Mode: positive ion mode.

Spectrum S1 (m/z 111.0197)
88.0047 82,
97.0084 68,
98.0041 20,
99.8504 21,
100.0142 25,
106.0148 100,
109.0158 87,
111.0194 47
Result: Best ion formula, uncertain: C2H8O3P+. A better scan would help confirm this. Much of the strong signal is not assigned to this ion. It comes off at 11.6 min.

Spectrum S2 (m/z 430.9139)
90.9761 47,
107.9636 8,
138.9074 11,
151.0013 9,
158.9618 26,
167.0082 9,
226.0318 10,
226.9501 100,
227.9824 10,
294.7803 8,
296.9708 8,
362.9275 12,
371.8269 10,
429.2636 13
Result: Likely inorganic or metal-containing ion. A better scan would help confirm this. It comes off at 14.1 min.

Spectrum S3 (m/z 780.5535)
124.9987 5 "C2H6O4P+",
146.9812 7,
184.0727 100 "C5H15NO4P+",
185.0750 8,
306.8922 2,
336.0529 2,
372.2491 2,
553.6152 2,
597.4337 2,
597.4787 2,
721.4738 2,
778.4251 2,
778.5499 5,
780.5551 24
Result: C44H79NO8P+; most likely C44H78NO8P as [M+H]+. No structure assigned. Class: Glycerophospholipids. It comes off at 11.5 min.

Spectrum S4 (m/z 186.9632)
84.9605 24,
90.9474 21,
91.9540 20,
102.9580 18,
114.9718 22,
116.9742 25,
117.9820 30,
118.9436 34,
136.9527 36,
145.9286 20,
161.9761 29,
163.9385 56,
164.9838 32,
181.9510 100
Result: Likely inorganic or metal-containing ion. A better scan would help confirm this. It comes off at 15.0 min.

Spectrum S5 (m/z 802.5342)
146.9825 8,
184.0727 100 "C5H15NO4P+",
185.0746 5,
284.8091 6,
314.9819 5,
619.4694 10,
620.4758 8,
620.6163 5,
625.5013 5,
743.4554 23,
746.4910 6,
747.4882 6,
800.5586 8,
802.5452 38 "precursor"
Result: C46H77NO8P+; most likely C46H78NO9P as [M+H-H2O]+. No structure assigned. It comes off at 11.3 min.

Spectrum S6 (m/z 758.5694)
124.9984 6,
184.0728 100 "C5H15NO4P+",
185.0753 7,
623.5032 1,
758.5695 29 "precursor"
Result: Tentatively the lipid PC 34:2 (C42H80NO8P, [M+H]+). It comes off at 11.0 min.

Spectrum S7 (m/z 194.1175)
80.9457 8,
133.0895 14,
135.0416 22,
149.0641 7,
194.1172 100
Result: C11H16NO2+; most likely C11H15NO2 as [M+H]+. No structure assigned. It comes off at 9.2 min.

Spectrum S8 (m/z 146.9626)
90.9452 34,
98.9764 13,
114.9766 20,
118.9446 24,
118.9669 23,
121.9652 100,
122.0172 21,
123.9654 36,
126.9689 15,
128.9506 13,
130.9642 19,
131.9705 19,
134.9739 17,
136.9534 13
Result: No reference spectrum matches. No confident formula. Mass differences fit CO to 118.9669. It comes off at 15.0 min.

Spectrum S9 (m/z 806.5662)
124.9981 3,
146.9806 2,
184.0348 2,
184.0731 100 "C5H15NO4P+",
185.0760 6,
186.0775 2,
226.9529 2,
605.1031 2,
734.2509 2,
803.2168 2,
804.2370 2,
804.5582 2,
804.6048 2,
806.5682 58 "precursor"
Result: Tentatively the lipid PC 38:6 (C46H80NO8P, [M+H]+). A better scan would help confirm this. It comes off at 13.5 min.

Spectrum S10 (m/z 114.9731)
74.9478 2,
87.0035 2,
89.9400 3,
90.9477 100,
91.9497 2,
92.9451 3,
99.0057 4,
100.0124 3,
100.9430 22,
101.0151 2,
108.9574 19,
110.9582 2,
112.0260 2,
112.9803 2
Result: Likely inorganic or metal-containing ion. It comes off at 15.0 min.

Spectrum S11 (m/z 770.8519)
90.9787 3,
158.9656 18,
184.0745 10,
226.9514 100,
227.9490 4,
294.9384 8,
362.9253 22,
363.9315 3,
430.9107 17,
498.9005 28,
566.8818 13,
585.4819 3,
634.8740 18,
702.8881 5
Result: Likely salt cluster ion: C11H7O18F6Na10+. It comes off at 14.7 min.

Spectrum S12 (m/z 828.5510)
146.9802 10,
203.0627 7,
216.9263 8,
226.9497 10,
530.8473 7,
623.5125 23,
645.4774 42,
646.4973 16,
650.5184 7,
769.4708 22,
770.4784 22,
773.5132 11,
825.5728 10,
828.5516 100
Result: Probably PC 38:6, C46H80NO8P, as [M+Na]+. It comes off at 13.5 min.

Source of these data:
Source: Mus musculus
Mass spectrometer: Bruker impact HD (Q-TOF)
Preparation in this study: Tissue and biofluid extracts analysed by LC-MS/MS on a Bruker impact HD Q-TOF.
Time: embryonic day 17.5
Study: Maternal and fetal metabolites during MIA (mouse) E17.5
Tags: Microbiome, pregnancy, fetomaternal
Repository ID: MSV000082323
